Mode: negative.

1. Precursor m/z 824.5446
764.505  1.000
Tentative composition C45H79NO10P-. This scan alone may not settle the call. Retention time: 4540 s. Collision energy 35.

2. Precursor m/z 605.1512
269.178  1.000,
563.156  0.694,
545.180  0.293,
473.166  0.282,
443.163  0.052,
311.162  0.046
Composition C28H29O15-; not identified further. This scan alone may not settle the call. Much of the strong signal is not assigned to this ion. Retention time: 4564 s. Collision energy 35.

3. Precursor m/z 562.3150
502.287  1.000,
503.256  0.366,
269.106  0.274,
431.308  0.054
Tentative composition C27H49NO9P-. This scan alone may not settle the call. Much of the strong signal is not assigned to this ion. Retention time: 4521 s. Collision energy 35.

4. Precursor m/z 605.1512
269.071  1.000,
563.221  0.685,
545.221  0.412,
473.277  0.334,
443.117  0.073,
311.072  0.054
Tentative composition C28H29O15-. Much of the strong signal is not assigned to this ion. Retention time: 4524 s. Collision energy 35.

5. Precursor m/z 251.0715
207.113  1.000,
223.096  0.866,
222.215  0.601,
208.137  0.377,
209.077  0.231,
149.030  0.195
Tentative composition C16H11O3-. This scan alone may not settle the call. Retention time: 4509 s. Collision energy 35.

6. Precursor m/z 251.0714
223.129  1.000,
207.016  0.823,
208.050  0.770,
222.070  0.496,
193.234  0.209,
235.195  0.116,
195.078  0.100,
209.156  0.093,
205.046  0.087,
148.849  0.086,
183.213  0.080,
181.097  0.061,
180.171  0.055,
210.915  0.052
Tentative composition C16H11O3-. This scan alone may not settle the call. Retention time: 4502 s. Collision energy 35.

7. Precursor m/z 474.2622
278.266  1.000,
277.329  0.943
Tentative composition C23H41NO7P-. This scan alone may not settle the call. Retention time: 4497 s. Collision energy 35.

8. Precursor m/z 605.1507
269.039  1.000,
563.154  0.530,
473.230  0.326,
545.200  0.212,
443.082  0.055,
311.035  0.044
Composition C28H29O15-; not identified further. This scan alone may not settle the call. Much of the strong signal is not assigned to this ion. Retention time: 4488 s. Collision energy 35.

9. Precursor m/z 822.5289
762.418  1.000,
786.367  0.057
Tentative composition C45H77NO10P-. Much of the strong signal is not assigned to this ion. Retention time: 4541 s. Collision energy 35.

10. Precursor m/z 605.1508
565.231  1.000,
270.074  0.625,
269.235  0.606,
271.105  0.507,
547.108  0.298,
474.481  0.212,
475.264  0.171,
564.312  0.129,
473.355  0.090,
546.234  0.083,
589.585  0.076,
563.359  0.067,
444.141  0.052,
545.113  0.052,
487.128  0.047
Composition C28H29O15-; not identified further. This scan alone may not settle the call. Much of the strong signal is not assigned to this ion. Retention time: 4563 s. Collision energy 35.

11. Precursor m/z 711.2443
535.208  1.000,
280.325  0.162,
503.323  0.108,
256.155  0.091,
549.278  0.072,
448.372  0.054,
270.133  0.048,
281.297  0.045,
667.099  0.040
Tentative composition C40H39O12-. Retention time: 4519 s. Collision energy 35.

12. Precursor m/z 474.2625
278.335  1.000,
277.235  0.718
Tentative composition C23H41NO7P-. This scan alone may not settle the call. Much of the strong signal is not assigned to this ion. Retention time: 4494 s. Collision energy 35.

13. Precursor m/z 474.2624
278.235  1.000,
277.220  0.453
Tentative composition C23H41NO7P-. This scan alone may not settle the call. Retention time: 4492 s. Collision energy 35.

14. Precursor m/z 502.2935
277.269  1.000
Tentative composition C25H45NO7P-. This ion alone may not settle the call. Retention time: 4522 s. Collision energy 35.

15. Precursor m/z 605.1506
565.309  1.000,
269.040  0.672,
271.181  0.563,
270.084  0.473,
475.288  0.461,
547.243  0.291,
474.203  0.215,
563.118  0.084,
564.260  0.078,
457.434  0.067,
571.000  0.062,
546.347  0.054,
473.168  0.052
Tentative composition C28H29O15-. Much of the strong signal is not assigned to this ion. Retention time: 4555 s. Collision energy 35.

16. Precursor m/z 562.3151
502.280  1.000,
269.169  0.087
Tentative composition C27H49NO9P-. This scan alone may not settle the call. Much of the strong signal is not assigned to this ion. Retention time: 4515 s. Collision energy 35.

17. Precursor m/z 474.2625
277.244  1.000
Tentative composition C23H41NO7P-. This scan alone may not settle the call. Retention time: 4486 s. Collision energy 35.

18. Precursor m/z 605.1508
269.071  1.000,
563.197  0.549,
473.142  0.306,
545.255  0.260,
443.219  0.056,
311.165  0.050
Composition C28H29O15-; not identified further. This scan alone may not settle the call. Much of the strong signal is not assigned to this ion. Retention time: 4561 s. Collision energy 35.

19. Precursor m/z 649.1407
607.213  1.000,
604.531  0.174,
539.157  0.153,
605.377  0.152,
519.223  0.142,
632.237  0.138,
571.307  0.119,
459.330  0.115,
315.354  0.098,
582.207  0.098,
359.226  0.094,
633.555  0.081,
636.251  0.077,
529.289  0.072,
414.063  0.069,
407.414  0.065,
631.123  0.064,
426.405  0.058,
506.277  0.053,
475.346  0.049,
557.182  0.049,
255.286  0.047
Tentative composition C29H29O17-. Much of the strong signal is not assigned to this ion. Retention time: 4563 s. Collision energy 35.

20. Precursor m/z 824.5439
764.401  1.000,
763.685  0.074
Tentative composition C45H79NO10P-. Much of the strong signal is not assigned to this ion. Retention time: 4537 s. Collision energy 35.

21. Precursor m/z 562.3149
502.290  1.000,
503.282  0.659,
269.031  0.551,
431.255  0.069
Tentative composition C27H49NO9P-. This scan alone may not settle the call. Retention time: 4518 s. Collision energy 35.

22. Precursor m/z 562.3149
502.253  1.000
Tentative composition C27H49NO9P-. This scan alone may not settle the call. Retention time: 4518 s. Collision energy 35.

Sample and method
Listed for the study as a whole: Petroselinum crispum, blank sample
Instrument: LTQ-FT (Thermo Fisher Scientific)
Sample metadata: treatment: greenhouse grown, 34S labeled; organism: Petroselinum crispum; cultivar: Paramount; tissue: shoot
Project: LC-MS analysis of parsley
Accession: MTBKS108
